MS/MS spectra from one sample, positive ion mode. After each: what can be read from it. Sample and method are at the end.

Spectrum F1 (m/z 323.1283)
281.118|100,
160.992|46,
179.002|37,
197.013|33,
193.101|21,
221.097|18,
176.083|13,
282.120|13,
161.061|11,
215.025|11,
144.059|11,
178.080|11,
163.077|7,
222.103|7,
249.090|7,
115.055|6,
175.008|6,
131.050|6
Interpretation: Reads as calcium adduct ion (CaC17H24O2Na+). Confidence 0.56. It comes off at 270 s.

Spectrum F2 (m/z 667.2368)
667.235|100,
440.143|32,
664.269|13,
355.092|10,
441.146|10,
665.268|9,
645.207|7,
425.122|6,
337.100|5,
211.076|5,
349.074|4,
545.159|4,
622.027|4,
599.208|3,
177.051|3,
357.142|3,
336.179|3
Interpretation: Ion formula probably C33H40NaO13+. Confidence 0.53. It comes off at 260 s.
Peaks: 177.051 = C8H10NaO3+; 355.092 = C21H16NaO4+; 357.142 = C13H25O11+; 545.159 = C25H30NaO12+; 667.235 = C33H40NaO13+ (precursor)
Candidates for C33H40O13 [M+Na]+, with the chance of each: COc1cc(C2OCC3C(c4cc(OC)c(OC(CO)C(O)c5ccc(OC)c(O)c5OC)c(OC)c4)OCC23)cc(OC)c1O 26%; COc1cc(C(O)C(CO)Oc2c(OC)cc(C3OCC4C(c5cc(OC)c(O)c(OC)c5)OCC34)cc2OC)cc(OC)c1O 9%; something else 65%

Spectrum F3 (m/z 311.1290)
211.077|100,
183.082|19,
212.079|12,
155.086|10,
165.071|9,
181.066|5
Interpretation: Ion formula C19H19O4+; adduct and structure open. This scan alone may not settle the call. Confidence 0.91. It comes off at 261 s.
Peaks: 155.086 = C12H11+; 165.071 = C13H9+; 181.066 = C13H9O+; 183.082 = C13H11O+; 211.077 = C14H11O2+
Candidates for C19H18O4 [M+H]+, with the chance of each: O=C1CCc2ccc(O)c(c2)-c2cc(ccc2O)CCC(=O)C1 (in silico) 5%; O=C1C=CC(O)Cc2ccc(O)c(c2)-c2cc(ccc2O)CC1 5%; something else 90%

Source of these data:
Source: Homo sapiens
Acquired on: maXis
Material: rectal swab
Clinical group: pregnant
Treatment: before probiotic supplement
Method: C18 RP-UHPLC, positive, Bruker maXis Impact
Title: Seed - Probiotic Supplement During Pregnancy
